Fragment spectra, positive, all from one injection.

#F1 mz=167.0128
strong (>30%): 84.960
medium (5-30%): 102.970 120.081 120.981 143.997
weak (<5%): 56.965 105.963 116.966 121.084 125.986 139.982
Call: Reads as inorganic or metal-containing ion. Retention time: 68 s.

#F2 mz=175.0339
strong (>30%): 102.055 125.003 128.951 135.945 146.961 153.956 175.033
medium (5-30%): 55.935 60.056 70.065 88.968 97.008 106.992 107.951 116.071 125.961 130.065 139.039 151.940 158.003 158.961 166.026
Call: No annotation. Retention time: 72 s.

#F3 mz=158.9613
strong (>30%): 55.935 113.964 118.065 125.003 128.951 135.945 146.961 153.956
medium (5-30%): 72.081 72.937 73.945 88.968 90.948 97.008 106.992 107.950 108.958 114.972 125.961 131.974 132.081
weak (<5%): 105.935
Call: Reads as inorganic or metal-containing ion. Retention time: 67 s.

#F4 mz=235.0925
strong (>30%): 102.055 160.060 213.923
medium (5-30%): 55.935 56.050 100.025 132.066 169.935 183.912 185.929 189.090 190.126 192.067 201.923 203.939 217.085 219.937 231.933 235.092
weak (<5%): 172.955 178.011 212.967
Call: Composition C8H15N2O6+; not identified further. Retention time: 74 s.

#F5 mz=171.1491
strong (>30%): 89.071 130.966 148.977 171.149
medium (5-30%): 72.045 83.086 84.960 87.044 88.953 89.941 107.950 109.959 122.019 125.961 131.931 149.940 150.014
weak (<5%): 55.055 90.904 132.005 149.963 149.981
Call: Best ion formula, uncertain: C9H19N2O+. Some main peaks are unassigned, so the spectrum may be mixed. Retention time: 69 s.

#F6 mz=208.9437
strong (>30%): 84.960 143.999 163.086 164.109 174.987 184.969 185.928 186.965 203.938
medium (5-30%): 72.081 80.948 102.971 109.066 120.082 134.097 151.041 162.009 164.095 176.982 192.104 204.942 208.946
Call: Reads as inorganic or metal-containing ion. Retention time: 67 s.

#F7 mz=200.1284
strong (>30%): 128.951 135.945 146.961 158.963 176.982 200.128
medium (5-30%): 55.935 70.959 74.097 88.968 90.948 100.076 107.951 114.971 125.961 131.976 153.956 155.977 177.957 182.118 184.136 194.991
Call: Best ion formula, uncertain: C10H18NO3+. May be an in-source fragment. Some main peaks are unassigned, so the spectrum may be mixed. Retention time: 65 s.

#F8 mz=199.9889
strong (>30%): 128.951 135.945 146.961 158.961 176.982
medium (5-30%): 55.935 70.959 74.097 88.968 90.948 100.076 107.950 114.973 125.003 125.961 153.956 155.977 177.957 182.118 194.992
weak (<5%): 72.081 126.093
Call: Reads as inorganic or metal-containing ion. Retention time: 65 s.

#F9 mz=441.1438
strong (>30%): 108.044 [C6H6NO+] 124.087 [C6H10N3+ (piece *Nc1nc(C)cc(C)n1)] 204.044 441.144 [precursor]
medium (5-30%): 92.050 [C6H6N+] 94.065 [C6H8N+] 124.041 145.051 [C7H5N4+] 156.013 [C2H6NO7+] 205.051 238.110 [C9H20NO4S+] 254.104 279.093 [C8H15N4O7+ (C10H10S lost)] 318.067
weak (<5%): 52.996 96.981 113.107 [C6H13N2+] 118.067
Call: [M+H]+ of C18H24N4O7S, probably Cc1cc(C)nc(NS(=O)(=O)c2ccc(NC3OC(CO)C(O)C(O)C3O)cc2)n1. Likely class: Benzene and substituted derivatives. Retention time: 66 s.
Chance of each structure for C18H24N4O7S [M+H]+: 0.72 Cc1cc(C)nc(NS(=O)(=O)c2ccc(NC3OC(CO)C(O)C(O)C3O)cc2)n1; 0.28 other

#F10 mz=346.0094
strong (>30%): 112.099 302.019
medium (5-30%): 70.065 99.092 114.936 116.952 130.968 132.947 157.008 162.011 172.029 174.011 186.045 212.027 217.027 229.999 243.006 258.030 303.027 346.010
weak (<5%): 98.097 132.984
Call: Neutral losses: CO2 to 302.019. By mass alone: 99.092 C5H11N2+, 70.065 C4H8N+. Retention time: 66 s.

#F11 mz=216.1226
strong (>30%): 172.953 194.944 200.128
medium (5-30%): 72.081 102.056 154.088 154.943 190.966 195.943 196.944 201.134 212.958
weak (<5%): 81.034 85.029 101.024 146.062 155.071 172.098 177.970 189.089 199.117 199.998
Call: Best ion formula, uncertain: C10H18NO4+. A better scan would help confirm this. Some main peaks are unassigned, so the spectrum may be mixed. Retention time: 66 s.

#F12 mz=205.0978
strong (>30%): 146.060 [C9H8NO+ (C2H5NO lost)] 188.071 [C11H10NO2+ (NH3 lost)]
medium (5-30%): 60.045 [C2H6NO+ (C9H7NO lost)] 84.960 118.066 128.952 130.052 144.083 146.961 147.064 159.094 163.003 163.940 175.034 178.050 181.951 189.074
weak (<5%): 90.948 123.946 132.082 135.947 153.957
Call: [M+H]+ of C11H12N2O2; best candidate, uncertain: Tryptophan, NC(Cc1c[nH]c2ccccc12)C(=O)O. Likely class: Indoles and derivatives. Retention time: 67 s.
Chance of each structure for C11H12N2O2 [M+H]+: 0.63 Tryptophan, NC(Cc1c[nH]c2ccccc12)C(=O)O; 0.03 2-(1H-indol-3-ylmethylamino)acetic acid, O=C(O)CNCc1c[nH]c2ccccc12; 0.34 other

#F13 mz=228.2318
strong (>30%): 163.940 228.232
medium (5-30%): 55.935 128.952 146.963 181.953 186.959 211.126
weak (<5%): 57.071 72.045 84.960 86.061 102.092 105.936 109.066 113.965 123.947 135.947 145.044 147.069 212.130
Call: Reads as inorganic or metal-containing ion. Retention time: 66 s.

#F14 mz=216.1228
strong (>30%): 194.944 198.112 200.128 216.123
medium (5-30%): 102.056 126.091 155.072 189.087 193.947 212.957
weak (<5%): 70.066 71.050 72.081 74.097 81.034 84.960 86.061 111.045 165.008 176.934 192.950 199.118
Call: Best ion formula, uncertain: C10H18NO4+. A better scan would help confirm this. Retention time: 69 s.

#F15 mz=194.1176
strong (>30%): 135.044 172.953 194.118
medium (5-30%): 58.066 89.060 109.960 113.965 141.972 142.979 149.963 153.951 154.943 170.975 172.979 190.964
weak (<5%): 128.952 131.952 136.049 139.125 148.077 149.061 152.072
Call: Best ion formula, uncertain: C11H16NO2+. Retention time: 74 s.

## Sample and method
Organism or sample type: Homo sapiens
MS platform: Q Exactive
Preparation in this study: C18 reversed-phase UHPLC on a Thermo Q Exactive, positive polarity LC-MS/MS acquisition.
Sample metadata: material: blood plasma; method: C18 RP-UHPLC, positive mode, Q Exactive
Title: ONR HumanStudy
Keywords: Sleep
